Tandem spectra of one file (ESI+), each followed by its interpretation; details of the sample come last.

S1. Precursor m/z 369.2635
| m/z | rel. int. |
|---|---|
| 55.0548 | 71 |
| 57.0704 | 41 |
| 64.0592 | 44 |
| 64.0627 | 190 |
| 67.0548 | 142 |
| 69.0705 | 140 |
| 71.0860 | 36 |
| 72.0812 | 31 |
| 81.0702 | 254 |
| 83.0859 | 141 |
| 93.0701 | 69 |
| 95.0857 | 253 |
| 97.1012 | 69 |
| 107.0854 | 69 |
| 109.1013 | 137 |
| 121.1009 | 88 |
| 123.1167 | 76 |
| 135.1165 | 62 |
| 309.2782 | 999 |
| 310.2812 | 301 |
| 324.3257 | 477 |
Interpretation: By mass alone: 109.1013 C8H13+, 107.0854 C8H11+, 97.1012 C7H13+, 95.0857 C7H11+, 93.0701 C7H9+, 83.0859 C6H11+, 81.0702 C6H9+, 69.0705 C5H9+, 67.0548 C5H7+, 55.0548 C4H7+. tR 6.3 min.

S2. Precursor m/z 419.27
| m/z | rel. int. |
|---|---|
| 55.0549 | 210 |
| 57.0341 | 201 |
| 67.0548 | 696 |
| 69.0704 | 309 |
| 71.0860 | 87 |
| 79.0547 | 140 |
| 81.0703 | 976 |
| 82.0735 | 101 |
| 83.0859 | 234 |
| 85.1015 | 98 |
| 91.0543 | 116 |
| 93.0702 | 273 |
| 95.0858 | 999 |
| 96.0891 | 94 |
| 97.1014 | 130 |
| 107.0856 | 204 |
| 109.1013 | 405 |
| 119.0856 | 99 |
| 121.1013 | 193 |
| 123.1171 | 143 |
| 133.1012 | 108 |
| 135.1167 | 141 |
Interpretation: By mass alone: 133.1012 C10H13+, 119.0856 C9H11+, 109.1013 C8H13+, 107.0856 C8H11+, 97.1014 C7H13+, 95.0858 C7H11+, 93.0702 C7H9+, 91.0543 C7H7+, 85.1015 C6H13+, 83.0859 C6H11+, 81.0703 C6H9+, 79.0547 C6H7+, 71.0860 C5H11+, 69.0704 C5H9+, 67.0548 C5H7+, 57.0341 C3H5O+, 55.0549 C4H7+. tR 6.3 min.

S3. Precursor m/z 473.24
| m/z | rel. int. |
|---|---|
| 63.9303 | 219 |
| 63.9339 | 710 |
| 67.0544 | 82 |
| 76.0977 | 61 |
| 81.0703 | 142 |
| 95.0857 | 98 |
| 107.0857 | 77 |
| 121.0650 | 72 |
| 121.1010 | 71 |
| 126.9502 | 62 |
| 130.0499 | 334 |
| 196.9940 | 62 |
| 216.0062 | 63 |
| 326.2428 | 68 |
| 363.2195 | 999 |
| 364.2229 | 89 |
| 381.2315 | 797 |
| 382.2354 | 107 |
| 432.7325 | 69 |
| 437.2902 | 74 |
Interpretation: By mass alone: 130.0499 C5H8NO3+, 121.0650 C8H9O+, 107.0857 C8H11+, 95.0857 C7H11+, 81.0703 C6H9+, 67.0544 C5H7+. tR 6.3 min.

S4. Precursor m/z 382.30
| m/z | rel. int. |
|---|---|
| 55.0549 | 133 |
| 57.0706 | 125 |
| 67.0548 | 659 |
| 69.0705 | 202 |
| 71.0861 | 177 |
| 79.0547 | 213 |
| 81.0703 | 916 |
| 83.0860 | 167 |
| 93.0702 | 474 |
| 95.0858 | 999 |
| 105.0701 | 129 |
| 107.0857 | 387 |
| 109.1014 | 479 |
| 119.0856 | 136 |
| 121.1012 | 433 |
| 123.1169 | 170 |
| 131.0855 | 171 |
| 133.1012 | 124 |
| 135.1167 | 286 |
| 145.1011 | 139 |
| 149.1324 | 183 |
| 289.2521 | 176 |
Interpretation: By mass alone: 149.1324 C11H17+, 145.1011 C11H13+, 133.1012 C10H13+, 131.0855 C10H11+, 119.0856 C9H11+, 109.1014 C8H13+, 107.0857 C8H11+, 105.0701 C8H9+, 95.0858 C7H11+, 93.0702 C7H9+, 83.0860 C6H11+, 81.0703 C6H9+, 79.0547 C6H7+, 71.0861 C5H11+, 69.0705 C5H9+, 67.0548 C5H7+. tR 6.3 min.

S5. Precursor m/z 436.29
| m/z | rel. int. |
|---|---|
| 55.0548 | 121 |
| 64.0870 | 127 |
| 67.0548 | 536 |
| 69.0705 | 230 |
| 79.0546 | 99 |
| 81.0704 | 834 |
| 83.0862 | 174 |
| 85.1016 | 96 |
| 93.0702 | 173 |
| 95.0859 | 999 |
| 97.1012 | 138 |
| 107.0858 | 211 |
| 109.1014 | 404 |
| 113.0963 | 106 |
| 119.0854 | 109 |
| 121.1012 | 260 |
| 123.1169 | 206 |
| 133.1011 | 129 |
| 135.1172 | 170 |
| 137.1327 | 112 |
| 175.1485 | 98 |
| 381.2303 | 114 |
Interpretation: By mass alone: 137.1327 C10H17+, 133.1011 C10H13+, 119.0854 C9H11+, 113.0963 C7H13O+, 109.1014 C8H13+, 107.0858 C8H11+, 97.1012 C7H13+, 95.0859 C7H11+, 93.0702 C7H9+, 85.1016 C6H13+, 83.0862 C6H11+, 81.0704 C6H9+, 79.0546 C6H7+, 69.0705 C5H9+, 67.0548 C5H7+, 55.0548 C4H7+. tR 6.3 min.

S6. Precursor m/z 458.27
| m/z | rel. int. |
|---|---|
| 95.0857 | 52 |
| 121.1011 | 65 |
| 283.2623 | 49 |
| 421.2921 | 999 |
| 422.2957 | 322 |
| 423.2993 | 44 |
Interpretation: By mass alone: 95.0857 C7H11+. tR 6.3 min.

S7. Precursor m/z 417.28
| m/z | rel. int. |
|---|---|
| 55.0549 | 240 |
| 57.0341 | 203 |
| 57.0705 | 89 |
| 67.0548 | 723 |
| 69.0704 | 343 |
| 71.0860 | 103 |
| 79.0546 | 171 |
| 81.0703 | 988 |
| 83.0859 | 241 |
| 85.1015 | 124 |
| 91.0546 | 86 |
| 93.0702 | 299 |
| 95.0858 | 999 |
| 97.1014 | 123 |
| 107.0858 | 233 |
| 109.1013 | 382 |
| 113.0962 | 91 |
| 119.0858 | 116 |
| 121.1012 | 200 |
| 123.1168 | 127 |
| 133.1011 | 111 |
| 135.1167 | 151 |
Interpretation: By mass alone: 133.1011 C10H13+, 119.0858 C9H11+, 113.0962 C7H13O+, 109.1013 C8H13+, 107.0858 C8H11+, 97.1014 C7H13+, 95.0858 C7H11+, 93.0702 C7H9+, 91.0546 C7H7+, 85.1015 C6H13+, 83.0859 C6H11+, 81.0703 C6H9+, 79.0546 C6H7+, 71.0860 C5H11+, 69.0704 C5H9+, 67.0548 C5H7+, 57.0705 C4H9+, 57.0341 C3H5O+. tR 6.4 min.

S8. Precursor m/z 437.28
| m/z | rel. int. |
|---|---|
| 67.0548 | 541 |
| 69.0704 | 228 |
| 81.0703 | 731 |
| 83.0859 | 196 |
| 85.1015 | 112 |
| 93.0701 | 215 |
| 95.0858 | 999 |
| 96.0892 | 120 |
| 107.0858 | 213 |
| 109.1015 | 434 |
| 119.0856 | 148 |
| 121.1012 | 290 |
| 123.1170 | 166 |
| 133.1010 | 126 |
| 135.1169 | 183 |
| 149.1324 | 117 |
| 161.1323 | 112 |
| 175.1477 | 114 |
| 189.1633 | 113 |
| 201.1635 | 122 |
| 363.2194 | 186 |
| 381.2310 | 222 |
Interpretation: By mass alone: 161.1323 C12H17+, 149.1324 C11H17+, 133.1010 C10H13+, 119.0856 C9H11+, 109.1015 C8H13+, 107.0858 C8H11+, 95.0858 C7H11+, 93.0701 C7H9+, 85.1015 C6H13+, 83.0859 C6H11+, 81.0703 C6H9+, 69.0704 C5H9+, 67.0548 C5H7+. tR 6.3 min.

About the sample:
Source: Euphorbiaceae
Instrument: Q-Exactive Plus
Preparation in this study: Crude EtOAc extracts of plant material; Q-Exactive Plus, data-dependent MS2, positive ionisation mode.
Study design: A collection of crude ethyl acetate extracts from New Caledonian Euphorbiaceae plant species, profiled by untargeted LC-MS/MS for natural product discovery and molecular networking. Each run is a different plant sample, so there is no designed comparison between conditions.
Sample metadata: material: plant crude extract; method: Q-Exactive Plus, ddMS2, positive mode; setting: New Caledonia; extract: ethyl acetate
Study: New Caledonian Euphorbiaceae part1
